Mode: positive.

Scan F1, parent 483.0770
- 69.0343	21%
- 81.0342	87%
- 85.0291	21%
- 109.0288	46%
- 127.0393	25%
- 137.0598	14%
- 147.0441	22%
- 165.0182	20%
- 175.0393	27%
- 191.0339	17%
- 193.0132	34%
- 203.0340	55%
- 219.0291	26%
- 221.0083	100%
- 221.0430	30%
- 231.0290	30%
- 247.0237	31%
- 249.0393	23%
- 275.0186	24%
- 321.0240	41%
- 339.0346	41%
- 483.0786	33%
C20H19O14+; most likely C20H18O14 as [M+H]+. No structure assigned. (p = 0.81). Collision energy 27.5.
Annotated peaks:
  69.0343 C4H5O+
  81.0342 C5H5O+
  85.0291 C4H5O2+
  109.0288 C6H5O2+
  127.0393 C6H7O3+
  137.0598 C8H9O2+
  147.0441 C9H7O2+
  165.0182 C8H5O4+
  175.0393 C10H7O3+
  191.0339 C10H7O4+
  193.0132 C9H5O5+
  203.0340 C11H7O4+
  219.0291 C11H7O5+
  231.0290 C12H7O5+
  247.0237 C12H7O6+
  249.0393 C12H9O6+
  275.0186 C13H7O7+
  321.0240 C14H9O9+
  339.0346 C14H11O10+
  483.0786 precursor

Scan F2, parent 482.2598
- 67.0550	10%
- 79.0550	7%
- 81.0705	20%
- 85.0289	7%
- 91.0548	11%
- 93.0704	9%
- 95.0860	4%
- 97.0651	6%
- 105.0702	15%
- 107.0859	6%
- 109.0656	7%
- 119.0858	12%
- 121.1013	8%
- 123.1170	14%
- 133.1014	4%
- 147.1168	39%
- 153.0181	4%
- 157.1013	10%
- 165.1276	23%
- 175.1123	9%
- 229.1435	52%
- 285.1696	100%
Formula candidates: C21H40NO11+ 0.86. Top candidate: [M+NH4]+ of C21H36O11. Under C21H40NO11+: assigned ions: 285.1696 C15H25O5+, 229.1435 C12H21O4+, 175.1123 C12H15O+, 165.1276 C11H17O+, 157.1013 C12H13+, 153.0181 C7H5O4+, 147.1168 C11H15+, 133.1014 C10H13+, 123.1170 C9H15+, 121.1013 C9H13+, 119.0858 C9H11+, 109.0656 C7H9O+, 107.0859 C8H11+, 105.0702 C8H9+, 97.0651 C6H9O+, 95.0860 C7H11+, 93.0704 C7H9+, 91.0548 C7H7+, 85.0289 C4H5O2+, 81.0705 C6H9+, 79.0550 C6H7+, 67.0550 C5H7+. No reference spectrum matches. Collision energy 27.5.

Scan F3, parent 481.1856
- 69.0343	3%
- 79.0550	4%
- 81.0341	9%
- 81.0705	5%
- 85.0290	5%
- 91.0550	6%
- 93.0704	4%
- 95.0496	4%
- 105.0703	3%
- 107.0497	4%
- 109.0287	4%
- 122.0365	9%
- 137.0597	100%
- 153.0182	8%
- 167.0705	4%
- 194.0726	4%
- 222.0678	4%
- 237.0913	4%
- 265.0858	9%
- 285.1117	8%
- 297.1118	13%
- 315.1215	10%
C27H29O8+; most likely C27H28O8 as [M+H]+. No structure assigned. (p = 0.73). Collision energy 27.5.
Annotated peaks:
  79.0550 C6H7+
  81.0341 C5H5O+
  81.0705 C6H9+
  85.0290 C4H5O2+
  91.0550 C7H7+
  109.0287 C6H5O2+
  137.0597 C8H9O2+
  153.0182 C7H5O4+
  265.0858 C17H13O3+
  285.1117 C17H17O4+
  297.1118 C18H17O4+

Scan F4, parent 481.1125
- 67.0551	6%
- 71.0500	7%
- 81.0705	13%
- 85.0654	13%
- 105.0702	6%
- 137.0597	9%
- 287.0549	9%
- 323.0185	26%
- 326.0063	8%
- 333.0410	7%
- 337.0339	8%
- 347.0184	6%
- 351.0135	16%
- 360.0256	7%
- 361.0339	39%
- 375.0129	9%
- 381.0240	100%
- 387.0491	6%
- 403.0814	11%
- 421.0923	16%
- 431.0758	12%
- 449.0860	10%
Losses from the precursor: C2H4O2 to 421.0923. Formula candidates: C25H21O10+ 0.88. Under C25H21O10+: peaks explained: 449.0860 C24H17O9+, 431.0758 C24H15O8+, 421.0923 C23H17O8+, 403.0814 C23H15O7+, 287.0549 C15H11O6+, 137.0597 C8H9O2+, 105.0702 C8H9+, 85.0654 C5H9O+, 81.0705 C6H9+, 71.0500 C4H7O+, 67.0551 C5H7+. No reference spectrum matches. Collision energy 27.5.

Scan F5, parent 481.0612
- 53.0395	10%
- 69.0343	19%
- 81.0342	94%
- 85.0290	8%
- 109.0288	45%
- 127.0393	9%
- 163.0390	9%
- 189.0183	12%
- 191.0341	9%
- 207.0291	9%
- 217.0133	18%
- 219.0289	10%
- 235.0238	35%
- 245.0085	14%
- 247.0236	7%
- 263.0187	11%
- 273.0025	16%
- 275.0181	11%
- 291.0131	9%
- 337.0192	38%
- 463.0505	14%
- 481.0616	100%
C20H17O14+; most likely C20H16O14 as [M+H]+. No structure assigned. Class: Tannins. (p = 0.72). Collision energy 27.5.
Annotated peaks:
  53.0395 C4H5+
  69.0343 C4H5O+
  81.0342 C5H5O+
  85.0290 C4H5O2+
  109.0288 C6H5O2+
  127.0393 C6H7O3+
  163.0390 C9H7O3+
  191.0341 C10H7O4+
  207.0291 C10H7O5+
  219.0289 C11H7O5+
  235.0238 C11H7O6+
  247.0236 C12H7O6+
  263.0187 C12H7O7+
  275.0181 C13H7O7+
  291.0131 C13H7O8+
  337.0192 C14H9O10+
  463.0505 C20H15O13+ (loss of H2O)
  481.0616 precursor

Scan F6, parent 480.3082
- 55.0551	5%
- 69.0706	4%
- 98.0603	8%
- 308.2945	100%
Tentatively GP-NAE 18:1, CCCCCCCCC=CCCCCCCCC(=O)NCCOP(=O)(O)OCC(O)CO or a related isomer (C23H46NO7P, [M+H]+). Class: Glycerophospholipids. (p = 0.60). Collision energy 27.5.
Ranked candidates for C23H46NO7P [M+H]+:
  0.60 GP-NAE 18:1, CCCCCCCCC=CCCCCCCCC(=O)NCCOP(=O)(O)OCC(O)CO
  0.04 CCCCCCCCC=CCCCCCCCC(=O)C(CN)OP(=O)(O)OCC(O)CO
  0.36 something else
Annotated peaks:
  55.0551 C4H7+
  69.0706 C5H9+
  98.0603 C5H8NO+
  308.2945 C20H38NO+

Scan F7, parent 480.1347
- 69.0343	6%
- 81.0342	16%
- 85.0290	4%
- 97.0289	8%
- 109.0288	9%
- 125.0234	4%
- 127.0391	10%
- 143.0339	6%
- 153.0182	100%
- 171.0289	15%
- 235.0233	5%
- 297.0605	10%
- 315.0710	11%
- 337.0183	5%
C18H26NO14+; most likely C18H22O14 as [M+NH4]+. No structure assigned. (p = 0.89). Collision energy 27.5.
Annotated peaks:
  69.0343 C4H5O+
  81.0342 C5H5O+
  85.0290 C4H5O2+
  97.0289 C5H5O2+
  109.0288 C6H5O2+
  127.0391 C6H7O3+
  143.0339 C6H7O4+
  153.0182 C7H5O4+
  171.0289 C7H7O5+
  235.0233 C11H7O6+
  297.0605 C13H13O8+
  315.0710 C13H15O9+

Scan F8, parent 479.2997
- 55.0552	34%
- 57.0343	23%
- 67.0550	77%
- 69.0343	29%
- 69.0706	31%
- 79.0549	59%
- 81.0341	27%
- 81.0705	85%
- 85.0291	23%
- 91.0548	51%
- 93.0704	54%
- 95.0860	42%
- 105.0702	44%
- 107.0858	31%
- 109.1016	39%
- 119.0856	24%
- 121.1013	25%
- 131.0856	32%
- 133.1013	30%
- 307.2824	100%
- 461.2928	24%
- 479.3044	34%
Composition C27H43O7+; not identified further. (p = 0.93). Collision energy 27.5.
Annotated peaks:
  55.0552 C4H7+
  57.0343 C3H5O+
  67.0550 C5H7+
  69.0343 C4H5O+
  69.0706 C5H9+
  79.0549 C6H7+
  81.0341 C5H5O+
  81.0705 C6H9+
  85.0291 C4H5O2+
  91.0548 C7H7+
  93.0704 C7H9+
  95.0860 C7H11+
  105.0702 C8H9+
  107.0858 C8H11+
  109.1016 C8H13+
  119.0856 C9H11+
  121.1013 C9H13+
  131.0856 C10H11+
  133.1013 C10H13+
  479.3044 precursor

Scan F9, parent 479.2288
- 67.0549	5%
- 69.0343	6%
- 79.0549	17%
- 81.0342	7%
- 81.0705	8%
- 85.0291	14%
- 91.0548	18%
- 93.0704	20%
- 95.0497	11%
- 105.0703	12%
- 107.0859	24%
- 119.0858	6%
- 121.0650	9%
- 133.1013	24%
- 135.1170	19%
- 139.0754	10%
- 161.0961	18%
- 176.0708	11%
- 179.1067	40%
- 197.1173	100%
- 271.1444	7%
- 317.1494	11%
By mass alone: 135.1170 C10H15+, 133.1013 C10H13+, 121.0650 C8H9O+, 119.0858 C9H11+, 107.0859 C8H11+, 105.0703 C8H9+, 95.0497 C6H7O+, 93.0704 C7H9+, 91.0548 C7H7+. Possible markers: 91.0548 (benzyl or tropylium). Formula candidates: C26H31N4O5+ 0.18. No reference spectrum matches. Collision energy 27.5.

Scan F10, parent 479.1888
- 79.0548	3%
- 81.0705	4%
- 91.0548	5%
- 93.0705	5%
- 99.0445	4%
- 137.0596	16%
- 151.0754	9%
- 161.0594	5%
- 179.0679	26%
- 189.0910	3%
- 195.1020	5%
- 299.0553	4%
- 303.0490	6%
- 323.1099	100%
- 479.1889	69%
Tentative composition C22H32NaO10+. (p = 0.80). Collision energy 27.5.
Annotated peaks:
  91.0548 C7H7+
  93.0705 C7H9+
  137.0596 C8H9O2+
  151.0754 C9H11O2+
  161.0594 C10H9O2+
  179.0679 C8H12NaO3+
  195.1020 C11H15O3+
  323.1099 C14H20NaO7+
  479.1889 precursor

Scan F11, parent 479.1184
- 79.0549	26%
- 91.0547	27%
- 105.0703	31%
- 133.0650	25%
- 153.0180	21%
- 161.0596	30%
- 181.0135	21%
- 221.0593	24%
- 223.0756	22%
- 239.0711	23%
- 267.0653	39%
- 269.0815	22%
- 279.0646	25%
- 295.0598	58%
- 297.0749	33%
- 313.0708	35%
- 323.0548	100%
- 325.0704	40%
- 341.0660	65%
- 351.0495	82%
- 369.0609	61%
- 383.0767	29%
Tentative composition C22H23O12+. (p = 0.77). Collision energy 27.5.
Annotated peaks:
  79.0549 C6H7+
  91.0547 C7H7+
  105.0703 C8H9+
  133.0650 C9H9O+
  153.0180 C7H5O4+
  161.0596 C10H9O2+
  181.0135 C8H5O5+
  221.0593 C15H9O2+
  223.0756 C15H11O2+
  239.0711 C15H11O3+
  267.0653 C16H11O4+
  269.0815 C16H13O4+
  279.0646 C17H11O4+
  295.0598 C17H11O5+
  313.0708 C17H13O6+
  325.0704 C18H13O6+
  341.0660 C18H13O7+
  351.0495 C19H11O7+
  369.0609 C19H13O8+
  383.0767 C20H15O8+ (loss of C2H8O4)

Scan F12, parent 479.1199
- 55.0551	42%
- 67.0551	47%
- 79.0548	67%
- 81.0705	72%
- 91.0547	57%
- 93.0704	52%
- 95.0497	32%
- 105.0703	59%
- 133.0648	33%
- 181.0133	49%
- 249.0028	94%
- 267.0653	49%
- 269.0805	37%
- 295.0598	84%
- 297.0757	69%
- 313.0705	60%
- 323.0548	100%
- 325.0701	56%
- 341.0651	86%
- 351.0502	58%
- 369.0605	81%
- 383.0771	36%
Tentative composition C22H23O12+. (p = 0.77). Collision energy 27.5.
Annotated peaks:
  55.0551 C4H7+
  67.0551 C5H7+
  79.0548 C6H7+
  81.0705 C6H9+
  91.0547 C7H7+
  93.0704 C7H9+
  95.0497 C6H7O+
  105.0703 C8H9+
  133.0648 C9H9O+
  181.0133 C8H5O5+
  267.0653 C16H11O4+
  269.0805 C16H13O4+
  295.0598 C17H11O5+
  297.0757 C17H13O5+
  313.0705 C17H13O6+
  325.0701 C18H13O6+
  341.0651 C18H13O7+
  351.0502 C19H11O7+
  369.0605 C19H13O8+
  383.0771 C20H15O8+ (loss of C2H8O4)

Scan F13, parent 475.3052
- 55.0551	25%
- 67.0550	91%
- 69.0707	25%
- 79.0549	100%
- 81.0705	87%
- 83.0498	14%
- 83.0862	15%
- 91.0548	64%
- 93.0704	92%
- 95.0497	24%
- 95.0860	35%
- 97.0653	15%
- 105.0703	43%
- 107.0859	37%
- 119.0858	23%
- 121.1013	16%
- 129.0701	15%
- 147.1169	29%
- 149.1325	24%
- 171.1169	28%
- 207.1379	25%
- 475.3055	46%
Tentative composition C28H43O6+. (p = 0.59). Collision energy 27.5.
Annotated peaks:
  55.0551 C4H7+
  67.0550 C5H7+
  69.0707 C5H9+
  79.0549 C6H7+
  81.0705 C6H9+
  83.0498 C5H7O+
  83.0862 C6H11+
  91.0548 C7H7+
  93.0704 C7H9+
  95.0497 C6H7O+
  95.0860 C7H11+
  97.0653 C6H9O+
  105.0703 C8H9+
  107.0859 C8H11+
  119.0858 C9H11+
  121.1013 C9H13+
  129.0701 C10H9+
  147.1169 C11H15+
  149.1325 C11H17+
  171.1169 C13H15+
  207.1379 C13H19O2+
  475.3055 precursor

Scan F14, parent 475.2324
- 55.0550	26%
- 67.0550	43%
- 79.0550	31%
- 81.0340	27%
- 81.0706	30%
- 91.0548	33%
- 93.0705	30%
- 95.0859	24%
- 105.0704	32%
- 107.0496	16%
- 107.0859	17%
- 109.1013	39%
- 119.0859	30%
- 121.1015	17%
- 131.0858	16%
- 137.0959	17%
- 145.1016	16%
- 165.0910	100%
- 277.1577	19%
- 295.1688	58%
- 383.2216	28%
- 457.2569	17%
Tentative composition C26H35O8+. (p = 0.89). Collision energy 27.5.
Annotated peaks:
  55.0550 C4H7+
  67.0550 C5H7+
  79.0550 C6H7+
  81.0340 C5H5O+
  81.0706 C6H9+
  91.0548 C7H7+
  93.0705 C7H9+
  95.0859 C7H11+
  105.0704 C8H9+
  107.0496 C7H7O+
  107.0859 C8H11+
  109.1013 C8H13+
  119.0859 C9H11+
  121.1015 C9H13+
  131.0858 C10H11+
  137.0959 C9H13O+
  145.1016 C11H13+
  165.0910 C10H13O2+
  295.1688 C20H23O2+
  383.2216 C24H31O4+ (loss of C2H4O4)

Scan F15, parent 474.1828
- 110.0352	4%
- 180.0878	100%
Formula: undetermined. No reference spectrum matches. Collision energy 27.5.

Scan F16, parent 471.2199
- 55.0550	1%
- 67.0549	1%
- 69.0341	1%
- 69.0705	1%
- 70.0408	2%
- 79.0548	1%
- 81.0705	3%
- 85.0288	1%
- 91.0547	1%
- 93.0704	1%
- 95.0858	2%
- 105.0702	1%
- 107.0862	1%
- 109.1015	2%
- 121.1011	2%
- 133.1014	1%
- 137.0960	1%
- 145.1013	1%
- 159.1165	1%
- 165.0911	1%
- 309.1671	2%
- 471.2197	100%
Tentative composition C21H36NaO10+. (p = 0.68). Collision energy 27.5.
Annotated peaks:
  55.0550 C4H7+
  67.0549 C5H7+
  69.0341 C4H5O+
  69.0705 C5H9+
  79.0548 C6H7+
  81.0705 C6H9+
  85.0288 C4H5O2+
  91.0547 C7H7+
  93.0704 C7H9+
  95.0858 C7H11+
  105.0702 C8H9+
  107.0862 C8H11+
  109.1015 C8H13+
  121.1011 C9H13+
  133.1014 C10H13+
  137.0960 C9H13O+
  145.1013 C11H13+
  159.1165 C12H15+
  165.0911 C10H13O2+
  309.1671 C15H26NaO5+
  471.2197 precursor

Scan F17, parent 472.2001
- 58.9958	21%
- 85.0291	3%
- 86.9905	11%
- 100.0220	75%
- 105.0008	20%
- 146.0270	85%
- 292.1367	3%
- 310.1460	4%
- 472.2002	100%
Formula candidates: C22H34NO8S+ 0.35. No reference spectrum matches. Collision energy 27.5.

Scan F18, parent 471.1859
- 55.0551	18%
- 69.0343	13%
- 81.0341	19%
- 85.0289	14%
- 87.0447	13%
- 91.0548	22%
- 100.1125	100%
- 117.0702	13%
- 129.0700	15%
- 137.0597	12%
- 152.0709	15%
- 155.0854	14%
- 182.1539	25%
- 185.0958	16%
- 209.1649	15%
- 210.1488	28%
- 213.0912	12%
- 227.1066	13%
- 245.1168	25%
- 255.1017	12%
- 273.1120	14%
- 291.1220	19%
Losses from the precursor: C6H12O6 to 291.1220. By mass alone: 155.0854 C12H11+, 152.0709 C8H10NO2+, 129.0700 C10H9+, 117.0702 C9H9+, 100.1125 C6H14N+, 91.0548 C7H7+, 85.0289 C4H5O2+. Possible markers: 91.0548 (benzyl or tropylium). Formula: undetermined. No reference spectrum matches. Collision energy 27.5.

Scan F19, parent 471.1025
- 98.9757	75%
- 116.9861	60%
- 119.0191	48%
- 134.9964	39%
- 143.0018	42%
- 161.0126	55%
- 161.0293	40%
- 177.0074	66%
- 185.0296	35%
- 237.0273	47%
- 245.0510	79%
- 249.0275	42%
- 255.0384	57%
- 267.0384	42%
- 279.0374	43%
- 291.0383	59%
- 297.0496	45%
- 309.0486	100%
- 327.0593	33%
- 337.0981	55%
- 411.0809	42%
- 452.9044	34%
Losses from the precursor: C2H4O2 to 411.0809. Formula: undetermined. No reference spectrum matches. Collision energy 27.5.

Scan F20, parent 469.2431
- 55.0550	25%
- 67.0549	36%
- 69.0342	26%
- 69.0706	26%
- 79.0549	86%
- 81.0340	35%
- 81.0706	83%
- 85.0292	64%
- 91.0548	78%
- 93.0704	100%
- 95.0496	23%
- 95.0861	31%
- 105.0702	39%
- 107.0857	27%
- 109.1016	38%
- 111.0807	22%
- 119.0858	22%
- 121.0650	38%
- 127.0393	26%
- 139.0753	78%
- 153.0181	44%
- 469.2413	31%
Tentative composition C24H37O9+. (p = 0.81). Collision energy 27.5.
Annotated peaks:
  55.0550 C4H7+
  67.0549 C5H7+
  69.0342 C4H5O+
  69.0706 C5H9+
  79.0549 C6H7+
  81.0340 C5H5O+
  81.0706 C6H9+
  85.0292 C4H5O2+
  91.0548 C7H7+
  93.0704 C7H9+
  95.0496 C6H7O+
  95.0861 C7H11+
  105.0702 C8H9+
  107.0857 C8H11+
  109.1016 C8H13+
  111.0807 C7H11O+
  119.0858 C9H11+
  121.0650 C8H9O+
  127.0393 C6H7O3+
  139.0753 C8H11O2+
  153.0181 C7H5O4+
  469.2413 precursor

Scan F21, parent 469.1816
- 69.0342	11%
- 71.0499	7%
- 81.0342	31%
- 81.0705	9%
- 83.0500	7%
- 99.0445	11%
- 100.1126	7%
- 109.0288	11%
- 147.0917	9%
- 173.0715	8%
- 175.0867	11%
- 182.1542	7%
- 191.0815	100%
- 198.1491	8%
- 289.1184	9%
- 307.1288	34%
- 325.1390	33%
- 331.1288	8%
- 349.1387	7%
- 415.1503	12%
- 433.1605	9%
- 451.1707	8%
Tentative composition C21H29N2O10+. (p = 0.85). Collision energy 27.5.
Annotated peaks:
  69.0342 C4H5O+
  71.0499 C4H7O+
  81.0342 C5H5O+
  81.0705 C6H9+
  83.0500 C5H7O+
  99.0445 C5H7O2+
  100.1126 C6H14N+
  109.0288 C6H5O2+
  147.0917 C9H11N2+
  173.0715 C10H9N2O+
  175.0867 C10H11N2O+
  182.1542 C11H20NO+
  191.0815 C10H11N2O2+
  198.1491 C11H20NO2+
  289.1184 C15H17N2O4+
  307.1288 C15H19N2O5+
  325.1390 C15H21N2O6+
  331.1288 C17H19N2O5+
  349.1387 C17H21N2O6+
  415.1503 C21H23N2O7+ (loss of 3 H2O)
  433.1605 C21H25N2O8+ (loss of 2 H2O)
  451.1707 C21H27N2O9+ (loss of H2O)

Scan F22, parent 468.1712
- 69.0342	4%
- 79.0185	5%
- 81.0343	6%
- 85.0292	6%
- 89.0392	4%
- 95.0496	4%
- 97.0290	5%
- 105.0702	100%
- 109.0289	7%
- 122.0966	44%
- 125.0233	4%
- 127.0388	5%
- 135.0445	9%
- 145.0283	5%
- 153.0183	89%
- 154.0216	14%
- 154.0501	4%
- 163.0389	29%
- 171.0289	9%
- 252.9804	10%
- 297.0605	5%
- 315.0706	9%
Tentative composition C18H30NO13+. (p = 0.83). Collision energy 27.5.
Annotated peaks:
  69.0342 C4H5O+
  79.0185 C5H3O+
  81.0343 C5H5O+
  85.0292 C4H5O2+
  89.0392 C7H5+
  95.0496 C6H7O+
  97.0290 C5H5O2+
  105.0702 C8H9+
  109.0289 C6H5O2+
  127.0388 C6H7O3+
  135.0445 C8H7O2+
  145.0283 C9H5O2+
  153.0183 C7H5O4+
  154.0501 C7H8NO3+
  163.0389 C9H7O3+
  171.0289 C7H7O5+

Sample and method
Species named by the depositors: Triadica sebifera
Instrument: Q Exactive
Title: Reference metabolome of Triadica sebifera, several tissues, redundant spectra removed
